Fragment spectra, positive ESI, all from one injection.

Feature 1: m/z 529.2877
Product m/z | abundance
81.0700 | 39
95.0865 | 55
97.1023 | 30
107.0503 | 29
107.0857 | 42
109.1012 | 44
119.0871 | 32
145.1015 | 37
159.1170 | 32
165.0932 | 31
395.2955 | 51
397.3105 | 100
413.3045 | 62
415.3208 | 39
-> Low-mass fragments fit 159.1170 C12H15+, 145.1015 C11H13+, 109.1012 C8H13+, 107.0857 C8H11+, 95.0865 C7H11+, 81.0700 C6H9+. No formula scored well. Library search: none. RT 4.6 min.

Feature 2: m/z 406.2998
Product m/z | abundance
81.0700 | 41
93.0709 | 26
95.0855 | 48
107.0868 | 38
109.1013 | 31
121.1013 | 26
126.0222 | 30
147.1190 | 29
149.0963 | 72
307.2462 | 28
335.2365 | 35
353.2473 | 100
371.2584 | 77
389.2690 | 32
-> Low-mass fragments fit 121.1013 C9H13+, 109.1013 C8H13+, 95.0855 C7H11+, 93.0709 C7H9+, 81.0700 C6H9+. No formula scored well. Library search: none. RT 4.7 min.

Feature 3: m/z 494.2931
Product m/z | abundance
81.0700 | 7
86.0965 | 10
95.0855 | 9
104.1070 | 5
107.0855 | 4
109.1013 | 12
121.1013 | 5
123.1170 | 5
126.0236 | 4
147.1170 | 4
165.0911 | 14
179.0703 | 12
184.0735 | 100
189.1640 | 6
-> Low-mass fragments fit 109.1013 C8H13+, 95.0855 C7H11+, 86.0965 C5H12N+, 81.0700 C6H9+. No formula scored well. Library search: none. RT 5.1 min.

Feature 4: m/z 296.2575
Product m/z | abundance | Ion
67.0545 | 6 | C5H7+
69.0702 | 5 | C5H9+
81.0700 | 9 | C6H9+
82.0652 | 6 | C5H8N+
93.0699 | 6 | C7H9+
95.0855 | 9 | C7H11+
107.0855 | 4 | C8H11+
109.1012 | 5 | C8H13+
121.1012 | 7 | C9H13+
135.1169 | 4 | C10H15+
224.2373 | 10 | C15H30N+ (C3H4O2 lost)
236.2371 | 100 | C16H30N+ (C2H4O2 lost)
237.2407 | 20 | 
278.2519 | 5 | 
-> Probably Cer 18:1;O2, C18H35NO3, as [M+H-H2O]+. RT 5.2 min.

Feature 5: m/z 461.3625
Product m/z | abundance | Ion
69.0702 | 8 | C5H9+
81.0699 | 18 | C6H9+
95.0855 | 18 | C7H11+
107.0856 | 10 | C8H11+
109.1012 | 14 | C8H13+
119.0857 | 10 | C9H11+
121.1013 | 8 | C9H13+
123.1184 | 8 | 
133.1031 | 7 | 
135.1169 | 8 | C10H15+
149.0962 | 100 | C10H13O+
151.0753 | 13 | C9H11O2+
165.0910 | 79 | C10H13O2+
166.0944 | 9 | 
-> C29H49O4+; most likely C29H48O4 as [M+H]+. No structure assigned. Class: Prenol lipids. RT 5.2 min.
Structure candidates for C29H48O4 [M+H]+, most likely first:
13'-carboxy-alpha-tocopherol, Cc1c(C)c2c(c(C)c1O)CCC(C)(CCCC(C)CCCC(C)CCCC(C)C(=O)O)O2 (0.25)
CC(=CCCC(C)(O)CCc1c(C)c(O)c(C)c(C)c1O)CCC=C(C)CCCC(C)(C)O (0.04)
something else (0.71)

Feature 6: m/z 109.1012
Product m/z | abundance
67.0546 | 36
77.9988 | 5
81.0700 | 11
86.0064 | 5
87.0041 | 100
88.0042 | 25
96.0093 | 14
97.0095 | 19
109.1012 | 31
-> The ion is C8H13+. May be an in-source fragment. Some main peaks are unassigned, so the spectrum may be mixed. RT 5.3 min.

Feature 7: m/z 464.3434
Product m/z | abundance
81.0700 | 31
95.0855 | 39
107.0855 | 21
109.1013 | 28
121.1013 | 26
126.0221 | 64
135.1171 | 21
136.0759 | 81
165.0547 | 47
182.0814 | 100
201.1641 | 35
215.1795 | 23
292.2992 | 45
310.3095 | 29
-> Low-mass fragments fit 135.1171 C10H15+, 121.1013 C9H13+, 109.1013 C8H13+, 107.0855 C8H11+, 95.0855 C7H11+, 81.0700 C6H9+. No formula scored well. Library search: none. RT 5.3 min.

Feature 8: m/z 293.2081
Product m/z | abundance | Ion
67.0545 | 15 | C5H7+
69.0701 | 16 | C5H9+
71.0858 | 20 | C5H11+
81.0700 | 26 | C6H9+
93.0699 | 18 | C7H9+
95.0855 | 30 | C7H11+
107.0856 | 16 | C8H11+
109.1012 | 21 | C8H13+
121.1013 | 16 | C9H13+
149.0234 | 22 | 
151.1118 | 21 | C10H15O+
179.1431 | 20 | C12H19O+
277.2155 | 32 | 
293.2082 | 100 | C16H30NaO3+ precursor
-> The ion is C16H30NaO3+. Another ion of the same compound would help confirm this. RT 5.3 min.

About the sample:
Sample origin: Mus musculus
MS platform: Q-Exactive
Preparation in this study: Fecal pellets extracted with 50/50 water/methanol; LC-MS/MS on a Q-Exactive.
Material: feces
Latitude and longitude as deposited: 32.84 N, 117.26 W
Treatment: room air control
Setting: On counter
Cage: 4
Medium: high-fat diet
Genotype: LDLR knockout
Time: collection 2
Dose: 8 weeks
Extract: 50/50 water/methanol
Project: Mouse Fecal Metabolites
Tags: Mouse, Fecal, Feces
